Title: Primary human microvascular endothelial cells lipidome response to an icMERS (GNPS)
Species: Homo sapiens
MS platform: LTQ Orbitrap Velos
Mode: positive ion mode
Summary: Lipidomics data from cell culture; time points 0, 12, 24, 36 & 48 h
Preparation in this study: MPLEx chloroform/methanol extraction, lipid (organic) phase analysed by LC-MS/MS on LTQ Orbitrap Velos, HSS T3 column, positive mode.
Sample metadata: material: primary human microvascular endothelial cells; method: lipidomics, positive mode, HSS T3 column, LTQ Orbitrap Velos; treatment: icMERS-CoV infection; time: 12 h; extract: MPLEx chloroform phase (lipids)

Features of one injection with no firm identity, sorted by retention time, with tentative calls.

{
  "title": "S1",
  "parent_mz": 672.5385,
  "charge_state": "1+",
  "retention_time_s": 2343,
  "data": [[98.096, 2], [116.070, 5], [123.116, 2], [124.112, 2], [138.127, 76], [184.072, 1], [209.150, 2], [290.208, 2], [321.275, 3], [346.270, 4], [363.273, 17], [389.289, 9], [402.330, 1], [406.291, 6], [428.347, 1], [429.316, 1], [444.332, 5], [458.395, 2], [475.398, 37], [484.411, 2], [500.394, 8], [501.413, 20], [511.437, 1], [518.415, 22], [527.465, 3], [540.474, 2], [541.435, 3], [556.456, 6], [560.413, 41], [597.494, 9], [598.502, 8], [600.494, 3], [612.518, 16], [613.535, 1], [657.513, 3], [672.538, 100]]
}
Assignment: Mass differences fit C2H4O2 to 612.518. Candidate ion formulas, none certain: C38H74NO8+, score 0.83. Top candidate: [M+H]+ of C38H73NO8. Assuming C38H74NO8+: assigned ions: 612.518 C36H70NO6+, 598.502 C35H68NO6+, 560.413 C30H58NO8+, 556.456 C32H62NO6+, 527.465 C32H63O5+, 501.413 C29H57O6+, 500.394 C28H54NO6+, 475.398 C27H55O6+, 444.332 C24H46NO6+, 389.289 C21H41O6+, 363.273 C19H39O6+, 138.127 C9H16N+, 116.070 C5H10NO2+. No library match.

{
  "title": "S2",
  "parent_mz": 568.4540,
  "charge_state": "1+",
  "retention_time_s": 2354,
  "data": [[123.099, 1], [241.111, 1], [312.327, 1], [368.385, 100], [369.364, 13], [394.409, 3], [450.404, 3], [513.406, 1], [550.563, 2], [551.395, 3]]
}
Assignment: Best ion formula, uncertain: C33H62NO6+. A better scan would help confirm this.

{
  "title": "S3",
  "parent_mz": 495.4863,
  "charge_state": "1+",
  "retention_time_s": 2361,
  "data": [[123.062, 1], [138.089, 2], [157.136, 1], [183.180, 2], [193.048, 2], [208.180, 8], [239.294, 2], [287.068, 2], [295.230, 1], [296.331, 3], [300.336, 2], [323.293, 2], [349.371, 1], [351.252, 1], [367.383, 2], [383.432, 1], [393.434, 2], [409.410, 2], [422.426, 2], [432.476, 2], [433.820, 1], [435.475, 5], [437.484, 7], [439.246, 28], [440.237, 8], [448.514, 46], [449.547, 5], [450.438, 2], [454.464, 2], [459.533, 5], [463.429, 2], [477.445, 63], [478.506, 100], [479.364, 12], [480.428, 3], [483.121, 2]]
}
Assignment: Ion formula C31H63N2O2+; adduct and structure open. A better scan would help confirm this. Much of the strong signal is not assigned to this ion.

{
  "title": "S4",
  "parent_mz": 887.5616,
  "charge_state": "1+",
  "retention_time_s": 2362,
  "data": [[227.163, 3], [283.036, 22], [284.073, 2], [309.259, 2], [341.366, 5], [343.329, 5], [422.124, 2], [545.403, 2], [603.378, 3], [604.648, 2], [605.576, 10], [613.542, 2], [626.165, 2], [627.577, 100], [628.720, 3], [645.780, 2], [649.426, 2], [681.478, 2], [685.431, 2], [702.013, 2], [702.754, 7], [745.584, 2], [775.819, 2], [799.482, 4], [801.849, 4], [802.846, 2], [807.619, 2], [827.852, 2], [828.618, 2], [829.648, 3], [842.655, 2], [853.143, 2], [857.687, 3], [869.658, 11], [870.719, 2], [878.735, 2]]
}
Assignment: Ion formula C45H85NaO13P+; adduct and structure open. A better scan would help confirm this.

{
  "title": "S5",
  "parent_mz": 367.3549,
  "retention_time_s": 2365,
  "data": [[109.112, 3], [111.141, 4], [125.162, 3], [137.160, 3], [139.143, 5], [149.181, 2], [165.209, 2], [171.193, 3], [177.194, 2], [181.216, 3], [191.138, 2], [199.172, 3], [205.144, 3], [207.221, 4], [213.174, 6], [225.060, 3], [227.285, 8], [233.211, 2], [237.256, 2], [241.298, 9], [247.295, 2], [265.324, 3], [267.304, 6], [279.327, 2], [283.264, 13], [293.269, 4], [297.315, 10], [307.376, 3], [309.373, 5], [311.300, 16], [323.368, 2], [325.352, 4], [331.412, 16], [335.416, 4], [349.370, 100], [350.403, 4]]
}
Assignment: Ion formula C24H47O2+; adduct and structure open. A better scan would help confirm this. Much of the strong signal is not assigned to this ion.

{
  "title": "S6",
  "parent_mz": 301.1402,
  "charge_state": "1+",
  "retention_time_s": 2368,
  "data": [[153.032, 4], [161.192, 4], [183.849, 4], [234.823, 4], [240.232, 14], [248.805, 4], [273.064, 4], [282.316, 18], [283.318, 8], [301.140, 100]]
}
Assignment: Best ion formula, uncertain: C16H22NaO4+. A better scan would help confirm this.

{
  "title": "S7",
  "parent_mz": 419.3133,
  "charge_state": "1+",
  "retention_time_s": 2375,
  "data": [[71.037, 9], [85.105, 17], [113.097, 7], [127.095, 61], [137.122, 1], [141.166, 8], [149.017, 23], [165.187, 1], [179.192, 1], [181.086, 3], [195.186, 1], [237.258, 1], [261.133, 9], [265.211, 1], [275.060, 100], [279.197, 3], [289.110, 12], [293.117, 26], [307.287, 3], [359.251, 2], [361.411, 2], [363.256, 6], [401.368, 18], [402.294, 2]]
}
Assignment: Ion formula C26H43O4+; adduct and structure open. A better scan would help confirm this. Much of the strong signal is not assigned to this ion.

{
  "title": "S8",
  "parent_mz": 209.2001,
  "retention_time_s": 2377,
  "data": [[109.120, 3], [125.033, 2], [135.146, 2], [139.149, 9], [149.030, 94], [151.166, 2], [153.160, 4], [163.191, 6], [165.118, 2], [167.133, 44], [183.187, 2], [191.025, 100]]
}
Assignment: Ion formula C13H25N2+; adduct and structure open. A better scan would help confirm this. Much of the strong signal is not assigned to this ion.

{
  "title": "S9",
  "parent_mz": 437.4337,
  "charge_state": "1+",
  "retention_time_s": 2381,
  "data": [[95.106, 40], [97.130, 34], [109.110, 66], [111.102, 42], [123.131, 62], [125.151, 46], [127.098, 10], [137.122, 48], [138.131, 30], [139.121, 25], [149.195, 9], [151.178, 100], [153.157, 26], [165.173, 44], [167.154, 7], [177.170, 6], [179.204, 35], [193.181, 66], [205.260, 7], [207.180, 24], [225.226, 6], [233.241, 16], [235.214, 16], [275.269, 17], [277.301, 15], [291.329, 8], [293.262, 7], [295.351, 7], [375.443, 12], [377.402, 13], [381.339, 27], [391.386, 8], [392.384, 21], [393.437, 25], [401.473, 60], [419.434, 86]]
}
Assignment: Best ion formula, uncertain: C29H57O2+. A better scan would help confirm this. Much of the strong signal is not assigned to this ion.

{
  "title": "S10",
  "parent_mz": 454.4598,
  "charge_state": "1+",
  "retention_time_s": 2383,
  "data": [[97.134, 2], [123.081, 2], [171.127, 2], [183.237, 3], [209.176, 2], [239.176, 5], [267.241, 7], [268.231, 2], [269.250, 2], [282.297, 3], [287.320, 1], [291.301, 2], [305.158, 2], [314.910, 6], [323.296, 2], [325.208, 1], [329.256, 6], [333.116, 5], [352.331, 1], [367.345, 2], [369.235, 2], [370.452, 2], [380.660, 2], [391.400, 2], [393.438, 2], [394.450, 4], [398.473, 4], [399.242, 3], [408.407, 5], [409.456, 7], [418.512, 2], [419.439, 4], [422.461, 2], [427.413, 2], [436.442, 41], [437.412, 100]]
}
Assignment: Best ion formula, uncertain: C29H60NO2+. Much of the strong signal is not assigned to this ion.

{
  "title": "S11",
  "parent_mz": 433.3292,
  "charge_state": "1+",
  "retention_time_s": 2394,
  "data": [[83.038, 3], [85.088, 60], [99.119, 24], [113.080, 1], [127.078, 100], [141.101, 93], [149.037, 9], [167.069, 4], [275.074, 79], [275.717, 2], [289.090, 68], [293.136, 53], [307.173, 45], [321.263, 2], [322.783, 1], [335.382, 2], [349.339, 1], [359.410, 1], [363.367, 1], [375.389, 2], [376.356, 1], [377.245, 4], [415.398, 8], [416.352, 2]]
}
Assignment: Best ion formula, uncertain: C27H45O4+. A better scan would help confirm this. Much of the strong signal is not assigned to this ion.

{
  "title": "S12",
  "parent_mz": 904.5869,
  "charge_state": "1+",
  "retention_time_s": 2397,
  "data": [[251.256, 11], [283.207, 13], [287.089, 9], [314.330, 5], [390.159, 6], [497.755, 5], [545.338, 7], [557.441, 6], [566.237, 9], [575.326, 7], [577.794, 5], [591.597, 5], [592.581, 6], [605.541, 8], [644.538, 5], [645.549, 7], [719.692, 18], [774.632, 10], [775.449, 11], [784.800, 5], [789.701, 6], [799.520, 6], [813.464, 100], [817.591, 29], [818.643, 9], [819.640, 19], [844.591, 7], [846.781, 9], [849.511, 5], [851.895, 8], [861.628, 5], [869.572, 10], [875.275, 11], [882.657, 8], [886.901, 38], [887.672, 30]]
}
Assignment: Best ion formula, uncertain: C47H87NO13P+. Much of the strong signal is not assigned to this ion.

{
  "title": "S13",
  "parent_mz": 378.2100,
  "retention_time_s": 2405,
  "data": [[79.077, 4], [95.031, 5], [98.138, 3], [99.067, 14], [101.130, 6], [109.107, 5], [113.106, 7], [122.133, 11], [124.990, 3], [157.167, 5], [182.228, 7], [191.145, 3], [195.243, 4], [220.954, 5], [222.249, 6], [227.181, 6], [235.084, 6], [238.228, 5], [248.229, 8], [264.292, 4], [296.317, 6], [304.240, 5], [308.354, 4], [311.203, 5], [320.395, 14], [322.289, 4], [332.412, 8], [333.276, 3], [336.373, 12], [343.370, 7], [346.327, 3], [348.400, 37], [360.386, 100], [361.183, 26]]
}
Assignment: Mass differences fit NH3 to 361.183. By mass alone: 113.106 C6H13N2+. No confident formula. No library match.

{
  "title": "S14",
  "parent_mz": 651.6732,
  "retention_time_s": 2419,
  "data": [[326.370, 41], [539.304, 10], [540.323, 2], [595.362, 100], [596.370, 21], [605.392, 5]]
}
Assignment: Ion formula C42H87N2O2+; adduct and structure open. A better scan would help confirm this. Much of the strong signal is not assigned to this ion.

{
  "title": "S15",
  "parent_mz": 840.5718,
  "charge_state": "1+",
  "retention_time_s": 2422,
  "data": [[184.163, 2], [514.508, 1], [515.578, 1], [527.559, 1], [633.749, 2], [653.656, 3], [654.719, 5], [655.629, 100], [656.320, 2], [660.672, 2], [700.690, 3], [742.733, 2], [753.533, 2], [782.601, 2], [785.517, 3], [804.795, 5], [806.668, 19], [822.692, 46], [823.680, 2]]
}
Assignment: Best ion formula, uncertain: C46H83NO10P+.
